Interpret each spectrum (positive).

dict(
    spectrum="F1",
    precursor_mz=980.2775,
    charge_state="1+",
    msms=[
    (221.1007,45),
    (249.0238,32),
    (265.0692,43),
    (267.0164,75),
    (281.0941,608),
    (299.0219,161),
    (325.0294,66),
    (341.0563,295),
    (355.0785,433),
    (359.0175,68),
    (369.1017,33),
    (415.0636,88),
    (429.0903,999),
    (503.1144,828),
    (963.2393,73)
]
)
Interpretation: Likely siloxane background ion. This scan alone may not settle the call. Confidence 0.93. It comes off at 24.7 min.

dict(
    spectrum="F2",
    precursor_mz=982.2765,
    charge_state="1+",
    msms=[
    (221.0779,72),
    (248.9556,59),
    (251.0217,40),
    (265.0417,60),
    (267.0545,124),
    (269.0318,55),
    (281.0782,790),
    (282.0869,279),
    (283.0863,313),
    (285.1146,45),
    (295.1056,43),
    (299.0878,243),
    (300.0922,86),
    (301.0361,71),
    (325.0252,69,"C6H13O15+"),
    (327.0418,54,"C6H15O15+"),
    (341.0772,371),
    (342.0790,185),
    (343.0631,178),
    (355.0969,548,"C23H15O4+"),
    (356.1215,258),
    (357.1077,294),
    (359.0281,76),
    (360.0470,37),
    (361.0110,45,"C5H13O18+"),
    (415.0698,90),
    (416.0808,55),
    (417.0803,64),
    (429.1362,999,"C29H19NO3+•"),
    (430.1242,590),
    (431.1237,816),
    (503.1371,693,"C31H21NO6+•"),
    (504.1865,528,"C25H30NO10+"),
    (505.1589,770,"C39H21O+"),
    (964.8054,76),
    (965.4291,114)
]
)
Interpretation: Best ion formula, uncertain: C43H52NO25+. This scan alone may not settle the call. Confidence 0.67. It comes off at 24.7 min.

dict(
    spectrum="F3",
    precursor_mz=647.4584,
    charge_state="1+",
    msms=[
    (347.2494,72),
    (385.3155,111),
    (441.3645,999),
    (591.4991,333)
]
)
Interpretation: Tentatively Irgafos 168, CC(C)(C)c1ccc(OP(Oc2ccc(C(C)(C)C)cc2C(C)(C)C)Oc2ccc(C(C)(C)C)cc2C(C)(C)C)c(C(C)(C)C)c1 (C42H63O3P, [M+H]+). Likely class: Benzene and substituted derivatives. This scan alone may not settle the call. Confidence 0.53. It comes off at 24.8 min.
Structure candidates for C42H63O3P [M+H]+, most likely first: Irgafos 168, CC(C)(C)c1ccc(OP(Oc2ccc(C(C)(C)C)cc2C(C)(C)C)Oc2ccc(C(C)(C)C)cc2C(C)(C)C)c(C(C)(C)C)c1: 0.53; tris(3,5-ditert-butylphenyl) phosphite, CC(C)(C)c1cc(OP(Oc2cc(C(C)(C)C)cc(C(C)(C)C)c2)Oc2cc(C(C)(C)C)cc(C(C)(C)C)c2)cc(C(C)(C)C)c1: 0.03; not listed: 0.44

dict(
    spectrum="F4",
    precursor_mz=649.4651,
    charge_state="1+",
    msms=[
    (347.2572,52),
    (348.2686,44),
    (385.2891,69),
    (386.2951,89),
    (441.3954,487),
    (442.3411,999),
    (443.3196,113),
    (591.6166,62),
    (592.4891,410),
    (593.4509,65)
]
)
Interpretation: Ion formula C42H64O3P+; adduct and structure open. What was isolated is the M+2 isotope of that ion. It comes off at 24.8 min.

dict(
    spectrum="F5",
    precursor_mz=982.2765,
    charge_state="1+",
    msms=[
    (221.1853,70),
    (223.1140,36),
    (249.0020,52),
    (265.0043,62,"C4H9O13+"),
    (267.0985,104),
    (267.9724,75),
    (269.0621,66),
    (281.0839,878,"C20H11NO+•"),
    (282.0815,282,"C9H16NO9+"),
    (283.0924,247),
    (285.0047,34),
    (299.0531,226),
    (300.1335,91),
    (301.1935,93),
    (325.0195,40,"C13H9O10+"),
    (326.0231,46),
    (326.9561,53),
    (341.0005,250,"C12H7NO11+•"),
    (342.0098,258,"C12H8NO11+"),
    (343.1377,172),
    (355.1221,515),
    (356.1642,236,"C24H22NO2+"),
    (357.0854,230,"C18H15NO7+•"),
    (359.0845,51),
    (369.1806,43),
    (370.1570,51),
    (415.0407,90),
    (416.2292,65,"C20H34NO8+"),
    (417.1302,51),
    (429.0823,999,"C21H17O10+"),
    (430.1183,559,"C14H24NO14+"),
    (431.0878,670,"C10H23O18+"),
    (503.1445,633),
    (504.1759,402,"C39H22N+"),
    (505.1345,732,"C24H25O12+"),
    (965.4783,157)
]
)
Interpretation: Best ion formula, uncertain: C43H52NO25+. This scan alone may not settle the call. Confidence 0.74. It comes off at 24.9 min.

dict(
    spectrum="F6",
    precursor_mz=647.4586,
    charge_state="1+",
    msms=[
    (347.2193,68),
    (385.3115,127),
    (441.3528,999,"C33H45+"),
    (591.5006,353)
]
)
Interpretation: Tentatively Irgafos 168, CC(C)(C)c1ccc(OP(Oc2ccc(C(C)(C)C)cc2C(C)(C)C)Oc2ccc(C(C)(C)C)cc2C(C)(C)C)c(C(C)(C)C)c1 (C42H63O3P, [M+H]+). This scan alone may not settle the call. Confidence 0.65. It comes off at 24.9 min.
Structure candidates for C42H63O3P [M+H]+, most likely first: Irgafos 168, CC(C)(C)c1ccc(OP(Oc2ccc(C(C)(C)C)cc2C(C)(C)C)Oc2ccc(C(C)(C)C)cc2C(C)(C)C)c(C(C)(C)C)c1: 0.65; not listed: 0.35

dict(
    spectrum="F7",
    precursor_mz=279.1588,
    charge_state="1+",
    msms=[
    (116.0439,32),
    (149.0236,999,"C8H5O3+"),
    (226.8920,30),
    (279.1548,56)
]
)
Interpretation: Likely formula C16H22O4 ([M+H]+, ion C16H23O4+). Likely class: Benzene and substituted derivatives. Confidence 0.77. It comes off at 25.0 min.
Structure candidates for C16H22O4 [M+H]+, most likely first: Dibutyl phthalate, CCCCOC(=O)c1ccccc1C(=O)OCCCC: 0.27; Octyl hydrogen phthalate, CCCCCCCCOC(=O)c1ccccc1C(=O)O: 0.07; Diisobutyl phthalate, CC(C)COC(=O)c1ccccc1C(=O)OCC(C)C: 0.07; not listed: 0.59

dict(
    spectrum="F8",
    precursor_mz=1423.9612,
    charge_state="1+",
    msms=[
    (95.0854,41,"C7H11+"),
    (121.1013,39),
    (135.1171,39),
    (176.9927,43,"C3H7NaO5P+"),
    (195.0033,35),
    (237.2218,56,"C16H29O+"),
    (256.9591,128,"C3H8NaO8P2+"),
    (265.2530,49,"C18H33O+"),
    (274.9698,999,"C3H10NaO9P2+"),
    (547.4729,80),
    (575.5043,768),
    (576.5075,114),
    (603.5356,75),
    (849.4673,55)
]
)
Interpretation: Tentatively the lipid CL 68:4 (C77H142O17P2, [M+Na]+). Confidence 0.53. It comes off at 25.0 min.

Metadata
Organism: Homo sapiens
Acquired on: LTQ Orbitrap Velos
Sample metadata: extract: chloroform/methanol lipid phase (MPLEx); material: hepatocarcinoma cell line cells; method: lipidomics LC-MS/MS positive mode, LTQ Orbitrap Velos; treatment: mock infection (no virus); time: 24 h
Study: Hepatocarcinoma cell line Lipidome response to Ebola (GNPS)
